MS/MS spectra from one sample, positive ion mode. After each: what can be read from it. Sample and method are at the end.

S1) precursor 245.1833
132.1004 : 999 "C6H14NO2+ loss of C6H11NO" / 245.1825 : 228 "C12H25N2O3+ (precursor)" / 185.1626 : 167 "C10H21N2O+ loss of C2H4O2" / 199.1203 : 63 / 157.0740 : 44 / 167.0687 : 39 / 217.0944 : 36 / 149.0579 : 32 / 153.0525 : 27 / 185.0935 : 26 / 199.1092 : 26 / 157.0989 : 25 / 146.1156 : 23 / 145.0992 : 23 / 121.0631 : 22 / 203.0789 : 21 / 125.0579 : 21 / 143.0836 : 21
Likely formula C12H24N2O3 ([M+H]+, ion C12H25N2O3+). Likely class: Carboxylic acids and derivatives. Observed at 208 s.

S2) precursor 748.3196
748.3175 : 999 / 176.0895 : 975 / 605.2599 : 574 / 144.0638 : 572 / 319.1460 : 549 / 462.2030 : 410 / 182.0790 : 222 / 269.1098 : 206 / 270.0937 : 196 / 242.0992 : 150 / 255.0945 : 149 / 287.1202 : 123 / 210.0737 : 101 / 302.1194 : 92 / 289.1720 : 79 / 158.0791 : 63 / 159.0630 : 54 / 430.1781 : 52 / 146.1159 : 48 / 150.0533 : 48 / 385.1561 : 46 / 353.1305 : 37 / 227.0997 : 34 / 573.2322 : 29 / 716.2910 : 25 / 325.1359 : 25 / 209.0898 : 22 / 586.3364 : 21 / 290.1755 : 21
By mass alone: 158.0791 C7H12NO3+, 144.0638 C6H10NO3+. No formula scored well. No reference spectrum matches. Observed at 210 s.

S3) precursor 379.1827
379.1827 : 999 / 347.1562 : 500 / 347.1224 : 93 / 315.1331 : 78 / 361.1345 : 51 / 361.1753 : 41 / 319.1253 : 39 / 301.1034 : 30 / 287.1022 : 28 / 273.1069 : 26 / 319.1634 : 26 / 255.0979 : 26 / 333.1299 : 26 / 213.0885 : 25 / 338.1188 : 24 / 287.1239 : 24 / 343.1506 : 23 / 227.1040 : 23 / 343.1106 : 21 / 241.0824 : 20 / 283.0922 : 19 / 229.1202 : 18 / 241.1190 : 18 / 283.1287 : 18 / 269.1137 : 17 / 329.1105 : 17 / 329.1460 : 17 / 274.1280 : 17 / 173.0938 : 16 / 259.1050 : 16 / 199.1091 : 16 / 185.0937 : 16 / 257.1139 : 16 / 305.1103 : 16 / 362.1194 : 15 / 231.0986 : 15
Precursor loses CH4O to 347.1562. Formula candidates: C19H27N2O6+, score 0.63. Top candidate: [M+H]+ of C19H26N2O6. Assuming C19H27N2O6+: peaks explained: 347.1562 C18H23N2O5+, 333.1299 C18H21O6+, 319.1253 C16H19N2O5+, 301.1034 C17H17O5+, 287.1239 C17H19O4+, 255.0979 C16H15O3+, 227.1040 C15H15O2+, 213.0885 C14H13O2+. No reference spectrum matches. Observed at 215 s.

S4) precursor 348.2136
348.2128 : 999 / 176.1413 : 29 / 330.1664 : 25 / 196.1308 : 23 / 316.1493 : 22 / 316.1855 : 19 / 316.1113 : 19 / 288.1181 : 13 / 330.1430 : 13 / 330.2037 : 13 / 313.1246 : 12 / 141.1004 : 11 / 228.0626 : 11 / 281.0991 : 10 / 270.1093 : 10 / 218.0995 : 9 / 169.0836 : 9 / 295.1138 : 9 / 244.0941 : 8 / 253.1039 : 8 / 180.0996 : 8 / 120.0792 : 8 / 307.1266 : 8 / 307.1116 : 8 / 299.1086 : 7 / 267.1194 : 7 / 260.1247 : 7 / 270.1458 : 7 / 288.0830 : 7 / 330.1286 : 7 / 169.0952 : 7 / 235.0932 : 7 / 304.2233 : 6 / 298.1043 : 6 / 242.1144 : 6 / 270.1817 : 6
Likely formula C20H29NO4 ([M+H]+, ion C20H30NO4+). Observed at 223 s.

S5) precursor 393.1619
317.1458 : 999 "C17H21N2O4+ loss of C2H4O3" / 349.1716 : 662 "C18H25N2O5+ loss of CO2" / 393.1603 : 503 "C19H25N2O7+ (precursor)" / 361.1346 : 192 "C18H21N2O6+ loss of CH4O" / 375.1430 : 104 / 285.1208 : 80 "C16H17N2O3+ loss of C3H8O4" / 315.1192 : 67 "C18H19O5+ loss of CH6N2O2" / 333.1405 : 65 "C17H21N2O5+ loss of C2H4O2" / 329.1312 : 63 "C14H21N2O7+ loss of C5H4" / 361.1725 : 54 / 227.1034 : 51 "C15H15O2+ loss of C4H10N2O5" / 352.1332 : 50 / 269.1138 : 49 "C17H17O3+ loss of C2H8N2O4" / 357.1270 : 48 / 243.1097 : 47 "C14H15N2O2+ loss of C5H10O5" / 375.1865 : 47 / 375.1036 : 46 / 297.1077 : 45 "C18H17O4+ loss of CH8N2O3" / 287.1222 : 44 / 347.1467 : 42 / 255.0977 : 41 "C16H15O3+ loss of C3H10N2O4" / 343.1253 : 39 / 241.1192 : 35 / 343.1137 : 34 / 231.0986 : 33 / 301.1154 : 33 / 199.1093 : 32 / 213.0885 : 32 / 311.1225 : 31 / 215.1041 : 31 / 319.1246 : 30 / 301.1400 : 29 / 199.0730 : 29 / 217.0832 : 29 / 273.1086 : 29 / 185.0937 : 29
Likely formula C19H24N2O7 ([M+H]+, ion C19H25N2O7+). Observed at 227 s.

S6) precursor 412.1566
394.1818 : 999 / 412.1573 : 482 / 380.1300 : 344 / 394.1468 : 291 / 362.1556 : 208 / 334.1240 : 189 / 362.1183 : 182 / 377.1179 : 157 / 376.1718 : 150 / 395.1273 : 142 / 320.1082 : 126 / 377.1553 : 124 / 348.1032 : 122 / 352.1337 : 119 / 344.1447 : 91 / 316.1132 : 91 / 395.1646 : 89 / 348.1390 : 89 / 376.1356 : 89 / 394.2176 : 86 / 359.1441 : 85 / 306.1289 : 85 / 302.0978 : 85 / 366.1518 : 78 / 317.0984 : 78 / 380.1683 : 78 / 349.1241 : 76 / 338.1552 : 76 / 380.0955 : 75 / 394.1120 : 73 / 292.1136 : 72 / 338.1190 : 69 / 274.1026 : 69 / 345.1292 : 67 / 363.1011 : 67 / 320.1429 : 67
The ion is C19H26NO9+. Observed at 228 s.

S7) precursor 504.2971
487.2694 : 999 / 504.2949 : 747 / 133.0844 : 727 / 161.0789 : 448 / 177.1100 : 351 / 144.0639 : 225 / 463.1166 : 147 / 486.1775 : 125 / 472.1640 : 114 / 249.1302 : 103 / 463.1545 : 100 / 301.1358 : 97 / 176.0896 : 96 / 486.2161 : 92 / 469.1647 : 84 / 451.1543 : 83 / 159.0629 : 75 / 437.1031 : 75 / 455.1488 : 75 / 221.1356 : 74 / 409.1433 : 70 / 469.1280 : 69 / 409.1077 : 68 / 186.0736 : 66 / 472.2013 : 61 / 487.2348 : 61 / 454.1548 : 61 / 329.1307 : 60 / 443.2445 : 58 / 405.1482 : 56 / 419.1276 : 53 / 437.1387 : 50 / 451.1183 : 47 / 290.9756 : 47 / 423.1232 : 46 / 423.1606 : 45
Precursor loses NH3 to 487.2694. Formula candidates: C21H46NO12+, score 0.61. Top candidate: [M+NH4]+ of C21H42O12. Assuming C21H46NO12+: peaks explained: 487.2694 C21H43O12+, 443.2445 C19H39O11+, 249.1302 C11H21O6+, 221.1356 C10H21O5+, 186.0736 C8H12NO4+, 177.1100 C8H17O4+, 176.0896 C7H14NO4+, 161.0789 C7H13O4+, 159.0629 C7H11O4+, 133.0844 C6H13O3+. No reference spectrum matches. Observed at 232 s.

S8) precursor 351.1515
351.1514 : 999 "C17H23N2O6+ (precursor)" / 319.1268 : 814 / 277.1158 : 598 "C14H17N2O4+ loss of C3H6O2" / 319.1609 : 321 / 273.1075 : 270 / 333.1295 : 223 / 287.1226 : 207 / 227.1041 : 194 "C15H15O2+ loss of C2H8N2O4" / 245.1136 : 192 "C15H17O3+ loss of C2H6N2O3" / 291.1310 : 192 "C15H19N2O4+ loss of C2H4O2" / 213.0885 : 176 "C14H13O2+ loss of C3H10N2O4" / 231.0984 : 172 "C14H15O3+ loss of C3H8N2O3" / 305.1349 : 168 / 164.0685 : 158 "C9H10NO2+ loss of C8H13NO4" / 255.0975 : 158 / 315.1178 : 156 / 241.1194 : 148 "C16H17O2+ loss of CH6N2O4" / 185.0935 : 143 "C13H13O+ loss of C4H10N2O5" / 259.1281 : 140 / 310.1249 : 136 "C15H20NO6+ loss of C2H3N" / 203.1042 : 130 "C13H15O2+ loss of C4H8N2O4" / 291.1179 : 128 / 201.0886 : 126 "C13H13O2+ loss of C4H10N2O4" / 259.0906 : 126 / 259.1066 : 121 / 217.0832 : 118 "C13H13O3+ loss of C4H10N2O3" / 246.1092 : 116 "C14H16NO3+ loss of C3H7NO3" / 287.1019 : 113 / 173.0941 : 112 "C12H13O+ loss of C5H10N2O5" / 306.1303 : 112 "C16H20NO5+ loss of CH3NO" / 199.1090 : 110 "C14H15O+ loss of C3H8N2O5" / 217.1194 : 110 "C14H17O2+ loss of C3H6N2O4" / 171.1144 : 108 "C13H15+ loss of C4H8N2O6" / 274.1039 : 107 "C15H16NO4+ loss of C2H7NO2" / 157.0993 : 106 "C12H13+ loss of C5H10N2O6" / 213.1245 : 104 "C15H17O+ loss of C2H6N2O5"
Tentative composition C17H23N2O6+. The call may need more than this one scan. Observed at 233 s.

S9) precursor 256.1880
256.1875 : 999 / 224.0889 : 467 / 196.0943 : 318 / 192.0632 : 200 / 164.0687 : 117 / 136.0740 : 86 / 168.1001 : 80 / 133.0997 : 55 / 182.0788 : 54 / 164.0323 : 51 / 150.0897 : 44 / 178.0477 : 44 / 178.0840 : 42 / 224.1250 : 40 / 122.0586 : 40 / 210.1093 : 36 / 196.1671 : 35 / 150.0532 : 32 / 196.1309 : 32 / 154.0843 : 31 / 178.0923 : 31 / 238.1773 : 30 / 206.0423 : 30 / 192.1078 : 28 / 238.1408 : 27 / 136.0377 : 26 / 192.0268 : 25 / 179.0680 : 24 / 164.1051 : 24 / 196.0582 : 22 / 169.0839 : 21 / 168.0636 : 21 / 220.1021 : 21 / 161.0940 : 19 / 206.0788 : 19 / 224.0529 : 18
By mass alone: 168.1001 C9H14NO2+, 154.0843 C8H12NO2+. No formula scored well. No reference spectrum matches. Observed at 234 s.

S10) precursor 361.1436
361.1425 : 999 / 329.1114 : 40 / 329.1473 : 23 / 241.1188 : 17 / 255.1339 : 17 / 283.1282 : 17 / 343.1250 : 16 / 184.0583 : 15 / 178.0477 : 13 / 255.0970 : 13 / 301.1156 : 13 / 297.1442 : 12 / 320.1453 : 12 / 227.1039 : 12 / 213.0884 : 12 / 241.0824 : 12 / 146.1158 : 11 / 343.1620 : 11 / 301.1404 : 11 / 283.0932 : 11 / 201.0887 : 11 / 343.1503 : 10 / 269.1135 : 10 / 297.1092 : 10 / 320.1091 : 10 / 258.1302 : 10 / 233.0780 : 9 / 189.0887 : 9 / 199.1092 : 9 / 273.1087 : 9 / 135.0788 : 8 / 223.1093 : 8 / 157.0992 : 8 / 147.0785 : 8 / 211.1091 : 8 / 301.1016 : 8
By mass alone: 157.0992 C12H13+, 146.1158 C7H16NO2+, 135.0788 C9H11O+. No formula scored well. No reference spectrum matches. Observed at 236 s.

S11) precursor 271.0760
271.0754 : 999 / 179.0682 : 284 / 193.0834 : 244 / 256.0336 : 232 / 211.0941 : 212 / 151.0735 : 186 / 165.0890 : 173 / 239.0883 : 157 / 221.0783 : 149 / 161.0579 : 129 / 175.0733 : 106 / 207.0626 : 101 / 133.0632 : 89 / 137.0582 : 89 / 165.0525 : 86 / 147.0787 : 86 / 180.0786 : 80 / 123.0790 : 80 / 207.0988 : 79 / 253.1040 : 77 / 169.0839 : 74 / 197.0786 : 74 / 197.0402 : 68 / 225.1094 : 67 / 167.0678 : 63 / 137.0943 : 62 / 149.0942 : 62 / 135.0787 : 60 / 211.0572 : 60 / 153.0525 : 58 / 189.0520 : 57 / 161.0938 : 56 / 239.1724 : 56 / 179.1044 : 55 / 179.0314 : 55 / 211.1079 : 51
Likely calcium adduct ion: CaC10H19N2O2S+. Observed at 241 s.

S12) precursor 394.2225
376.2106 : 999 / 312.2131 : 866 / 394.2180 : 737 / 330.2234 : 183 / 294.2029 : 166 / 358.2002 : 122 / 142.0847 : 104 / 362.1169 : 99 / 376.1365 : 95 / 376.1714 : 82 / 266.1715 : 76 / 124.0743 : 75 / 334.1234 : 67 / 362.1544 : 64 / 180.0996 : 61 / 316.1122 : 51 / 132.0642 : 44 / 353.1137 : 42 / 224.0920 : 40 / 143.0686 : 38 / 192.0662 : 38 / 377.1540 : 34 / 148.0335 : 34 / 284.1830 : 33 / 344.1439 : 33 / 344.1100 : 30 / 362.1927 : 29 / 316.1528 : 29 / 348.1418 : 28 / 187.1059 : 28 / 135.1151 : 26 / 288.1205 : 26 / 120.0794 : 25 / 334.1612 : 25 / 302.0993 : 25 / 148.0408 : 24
Precursor loses H2O to 376.2106, 2 H2O to 358.2002. Formula candidates: C18H36NO6S+, score 0.69. Top candidate: [M+H]+ of C18H35NO6S. Assuming C18H36NO6S+: peaks explained: 376.2106 C18H34NO5S+, 358.2002 C18H32NO4S+, 330.2234 C17H32NO5+, 312.2131 C17H30NO4+, 294.2029 C17H28NO3+, 266.1715 C15H24NO3+, 180.0996 C10H14NO2+, 142.0847 C7H12NO2+, 132.0642 C5H10NO3+, 124.0743 C7H10NO+. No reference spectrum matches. Observed at 250 s.

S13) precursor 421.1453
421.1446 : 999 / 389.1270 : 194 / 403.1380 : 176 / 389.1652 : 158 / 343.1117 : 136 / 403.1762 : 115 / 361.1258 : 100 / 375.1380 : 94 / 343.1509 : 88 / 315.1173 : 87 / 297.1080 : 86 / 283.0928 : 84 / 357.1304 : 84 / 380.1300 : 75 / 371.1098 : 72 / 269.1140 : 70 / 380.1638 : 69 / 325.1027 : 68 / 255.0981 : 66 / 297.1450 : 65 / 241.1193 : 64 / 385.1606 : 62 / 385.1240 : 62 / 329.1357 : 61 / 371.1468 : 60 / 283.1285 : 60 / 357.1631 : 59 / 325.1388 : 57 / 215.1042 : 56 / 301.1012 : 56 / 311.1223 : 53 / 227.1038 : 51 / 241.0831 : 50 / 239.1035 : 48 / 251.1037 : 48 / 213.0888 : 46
Tentative composition C21H25O9+. Observed at 258 s.

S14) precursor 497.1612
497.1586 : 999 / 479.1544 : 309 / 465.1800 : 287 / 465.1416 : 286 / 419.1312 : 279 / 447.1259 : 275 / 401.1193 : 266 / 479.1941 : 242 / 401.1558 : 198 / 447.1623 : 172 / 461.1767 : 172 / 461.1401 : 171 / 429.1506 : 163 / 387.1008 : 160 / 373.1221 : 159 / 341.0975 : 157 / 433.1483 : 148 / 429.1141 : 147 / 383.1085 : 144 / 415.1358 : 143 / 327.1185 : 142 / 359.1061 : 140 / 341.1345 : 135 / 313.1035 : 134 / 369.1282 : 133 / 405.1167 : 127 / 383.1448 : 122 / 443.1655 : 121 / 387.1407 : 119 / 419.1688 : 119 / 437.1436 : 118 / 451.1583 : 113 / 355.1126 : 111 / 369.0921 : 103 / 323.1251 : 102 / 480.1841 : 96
Tentative composition C23H29O12+. Observed at 258 s.

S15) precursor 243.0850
243.0846 : 999 "C12H11N4O2+ (precursor)" / 172.0848 : 291 "C10H10N3+ loss of C2HNO2" / 216.0741 : 277 "C11H10N3O2+ loss of HCN" / 198.0637 : 83 "C11H8N3O+ loss of CH3NO" / 165.0890 : 49 / 151.0735 : 45 / 211.0939 : 41 / 200.0793 : 41 "C11H10N3O+ loss of HNCO" / 123.0790 : 29 / 193.0835 : 25 / 183.0993 : 24 / 169.0838 : 23 / 147.0786 : 22 "C10H11O+ loss of C2N4O" / 218.0896 : 15 / 145.0744 : 14 "C9H9N2+ loss of C3H2N2O2" / 170.0694 : 13 "C10H8N3+ loss of C2H3NO2" / 137.0581 : 11 / 167.0684 : 10 / 133.0633 : 10 / 179.0680 : 10 / 190.0953 : 10 / 137.0943 : 10 / 211.0410 : 9 / 183.0634 : 8 / 151.0372 : 8 / 197.1148 : 8 / 225.1096 : 8 / 174.1006 : 8 / 165.0528 : 8 / 175.0733 : 7 / 211.0578 : 7 / 169.0474 : 6 / 169.0725 : 6 / 207.0993 : 6
[M+H]+ of C12H10N4O2; probably lumichrome, Cc1cc2nc3[nH]c(=O)[nH]c(=O)c3nc2cc1C or a near isomer. Observed at 263 s.

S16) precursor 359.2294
359.2293 : 999 "C21H31N2O3+ (precursor)" / 205.1310 : 456 "C12H17N2O+ loss of C9H14O2" / 161.0942 : 176 "C11H13O+ loss of C10H18N2O2" / 159.0732 : 167 / 149.0944 : 139 "C10H13O+" / 164.1050 : 129 "C10H14NO+ loss of C11H17NO2" / 135.0789 : 129 "C9H11O+" / 133.0997 : 113 "C10H13+" / 158.0706 : 101 "C11H10O+•" / 300.0096 : 97 / 176.1050 : 92 "C11H14NO+ loss of C10H17NO2" / 196.1307 : 89 "C11H18NO2+ loss of C10H13NO" / 122.0951 : 84 "C8H12N+" / 178.1203 : 70 "C11H16NO+ loss of C10H15NO2" / 341.2198 : 59 / 160.0816 : 55 / 160.1102 : 48 "C11H14N+ loss of C10H17NO3" / 188.1045 : 45 "C12H14NO+ loss of C9H17NO2" / 172.0734 : 44 "C11H10NO+ loss of C10H21NO2" / 249.0731 : 43 / 235.0937 : 43 / 312.1920 : 41 "C20H26NO2+ loss of CH5NO" / 239.9885 : 40 / 281.0984 : 39 / 264.1194 : 39 / 251.1367 : 38 "C13H19N2O3+ loss of C8H12" / 146.0948 : 37 "C10H12N+" / 193.0835 : 37 "C11H13O3+ loss of C10H18N2" / 267.0855 : 37 / 175.0731 : 37 "C11H11O2+ loss of C10H20N2O" / 231.0994 : 36 "C14H15O3+ loss of C7H16N2" / 203.0678 : 36 "C12H11O3+ loss of C9H20N2" / 221.0779 : 35 / 147.0787 : 35 "C10H11O+" / 239.0886 : 35 / 263.0883 : 34
Tentative composition C21H31N2O3+. Observed at 270 s.

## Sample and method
Listed for the study as a whole: Synechococcus, environmental samples
Instrument: Orbitrap Fusion
Preparation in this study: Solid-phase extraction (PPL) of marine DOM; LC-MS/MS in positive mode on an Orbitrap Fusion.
Sample: material: algal extract diluted in marine DOM; method: positive mode MS2, Orbitrap Fusion
Title: DOM Interlab-LCMS 2021 - lab20
Tags: DOM, Inter-Lab study
